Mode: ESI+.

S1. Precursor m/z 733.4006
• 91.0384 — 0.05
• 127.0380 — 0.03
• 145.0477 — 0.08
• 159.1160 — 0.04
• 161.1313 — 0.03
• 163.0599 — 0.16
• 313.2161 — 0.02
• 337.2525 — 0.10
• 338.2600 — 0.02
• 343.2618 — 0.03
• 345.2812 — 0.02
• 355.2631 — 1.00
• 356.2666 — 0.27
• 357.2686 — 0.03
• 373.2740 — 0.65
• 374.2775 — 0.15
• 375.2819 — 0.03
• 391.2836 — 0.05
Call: Likely formula C36H60O15 ([M+H]+, ion C36H61O15+). Retention 4.3 min.

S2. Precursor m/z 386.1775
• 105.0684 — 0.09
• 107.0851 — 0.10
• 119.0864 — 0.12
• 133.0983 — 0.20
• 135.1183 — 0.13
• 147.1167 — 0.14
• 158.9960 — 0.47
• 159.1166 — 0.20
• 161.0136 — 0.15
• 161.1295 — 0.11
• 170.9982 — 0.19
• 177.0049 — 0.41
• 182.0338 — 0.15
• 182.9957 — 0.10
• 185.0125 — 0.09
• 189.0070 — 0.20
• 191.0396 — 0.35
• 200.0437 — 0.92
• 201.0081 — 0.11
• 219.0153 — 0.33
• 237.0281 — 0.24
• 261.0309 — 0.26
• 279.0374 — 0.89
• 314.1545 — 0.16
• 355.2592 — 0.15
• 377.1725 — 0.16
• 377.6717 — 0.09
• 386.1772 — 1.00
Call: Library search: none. No formula scored well. Fragments with one fitting formula: 107.0851 C8H11+. Retention 4.3 min.

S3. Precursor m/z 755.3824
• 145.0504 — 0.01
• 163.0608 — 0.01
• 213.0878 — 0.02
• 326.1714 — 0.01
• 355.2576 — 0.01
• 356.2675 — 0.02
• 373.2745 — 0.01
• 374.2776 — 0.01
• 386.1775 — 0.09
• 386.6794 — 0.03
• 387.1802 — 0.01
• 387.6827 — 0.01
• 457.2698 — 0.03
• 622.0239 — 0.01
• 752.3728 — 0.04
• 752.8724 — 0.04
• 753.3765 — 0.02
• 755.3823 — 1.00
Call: Composition C36H60NaO15+; not identified further. Another ion of the same compound would help confirm this. Retention 4.3 min.

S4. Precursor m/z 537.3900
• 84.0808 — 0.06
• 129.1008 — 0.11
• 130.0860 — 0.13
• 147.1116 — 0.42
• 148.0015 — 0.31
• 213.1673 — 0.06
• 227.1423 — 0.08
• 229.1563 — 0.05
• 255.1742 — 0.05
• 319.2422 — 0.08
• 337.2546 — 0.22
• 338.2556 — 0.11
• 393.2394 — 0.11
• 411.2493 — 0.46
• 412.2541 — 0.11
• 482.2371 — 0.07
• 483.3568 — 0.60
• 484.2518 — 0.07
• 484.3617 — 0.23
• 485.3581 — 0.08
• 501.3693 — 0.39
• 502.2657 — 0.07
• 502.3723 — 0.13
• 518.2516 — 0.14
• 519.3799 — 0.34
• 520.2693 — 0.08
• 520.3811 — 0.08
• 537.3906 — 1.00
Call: Likely Lys-CA, CC(CCC(=O)NC(CCCCN)C(=O)O)C1CCC2C3C(O)CC4CC(O)CCC4(C)C3CC(O)C12C or a close isomer (C30H52N2O6, [M+H]+). Retention 4.3 min.

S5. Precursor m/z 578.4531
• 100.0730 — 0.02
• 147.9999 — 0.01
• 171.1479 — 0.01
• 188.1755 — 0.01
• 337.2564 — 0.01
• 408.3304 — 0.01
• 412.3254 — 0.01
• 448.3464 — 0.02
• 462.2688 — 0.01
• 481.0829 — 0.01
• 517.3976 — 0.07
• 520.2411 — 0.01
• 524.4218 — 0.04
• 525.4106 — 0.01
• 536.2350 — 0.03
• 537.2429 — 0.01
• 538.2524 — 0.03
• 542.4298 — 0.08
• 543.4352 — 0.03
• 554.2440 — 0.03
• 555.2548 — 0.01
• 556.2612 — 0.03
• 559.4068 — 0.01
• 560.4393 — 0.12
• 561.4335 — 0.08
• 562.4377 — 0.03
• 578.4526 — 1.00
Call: Likely formula C33H59N3O5 ([M+H]+, ion C33H60N3O5+). Retention 4.4 min.

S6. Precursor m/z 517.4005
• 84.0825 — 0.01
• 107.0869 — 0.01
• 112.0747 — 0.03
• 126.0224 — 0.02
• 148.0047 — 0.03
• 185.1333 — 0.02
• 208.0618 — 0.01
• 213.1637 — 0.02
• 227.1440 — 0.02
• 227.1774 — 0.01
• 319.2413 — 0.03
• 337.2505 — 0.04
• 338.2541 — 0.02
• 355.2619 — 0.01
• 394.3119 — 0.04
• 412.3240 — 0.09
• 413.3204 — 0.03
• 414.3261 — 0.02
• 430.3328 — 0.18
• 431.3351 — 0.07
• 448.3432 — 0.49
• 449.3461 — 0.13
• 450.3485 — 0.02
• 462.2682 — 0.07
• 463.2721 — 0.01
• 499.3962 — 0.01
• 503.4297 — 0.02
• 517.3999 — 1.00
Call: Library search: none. Formula candidates: C31H53N2O4+, score 0.11. Fragments with one fitting formula: 112.0747 C6H10NO+. Retention 4.5 min.

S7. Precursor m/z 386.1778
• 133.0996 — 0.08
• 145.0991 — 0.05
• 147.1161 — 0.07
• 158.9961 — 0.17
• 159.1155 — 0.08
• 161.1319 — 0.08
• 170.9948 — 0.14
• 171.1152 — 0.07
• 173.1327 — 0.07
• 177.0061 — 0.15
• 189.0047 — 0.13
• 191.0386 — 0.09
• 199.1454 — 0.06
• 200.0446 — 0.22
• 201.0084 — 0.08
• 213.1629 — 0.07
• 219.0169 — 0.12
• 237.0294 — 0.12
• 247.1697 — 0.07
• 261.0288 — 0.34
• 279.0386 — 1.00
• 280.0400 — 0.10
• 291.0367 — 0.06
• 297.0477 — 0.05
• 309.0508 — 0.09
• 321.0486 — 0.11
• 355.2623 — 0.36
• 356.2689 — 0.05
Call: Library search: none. No formula scored well. Fragments with one fitting formula: 161.1319 C12H17+, 147.1161 C11H15+. Retention 4.6 min.

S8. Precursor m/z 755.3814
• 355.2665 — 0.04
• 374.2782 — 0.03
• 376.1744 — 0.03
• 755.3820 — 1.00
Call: Composition C36H60NaO15+; not identified further. Another ion of the same compound would help confirm this. Retention 4.7 min.

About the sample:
Source: Mus musculus
Acquired on: maXis
Preparation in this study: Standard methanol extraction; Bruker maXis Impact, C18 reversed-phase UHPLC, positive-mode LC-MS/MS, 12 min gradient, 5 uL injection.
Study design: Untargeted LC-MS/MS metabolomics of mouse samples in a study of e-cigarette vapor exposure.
Run details: extract: methanol; method: C18 reversed-phase UHPLC, positive mode, maXis Impact
Study: SEED - - E-cig
Accession: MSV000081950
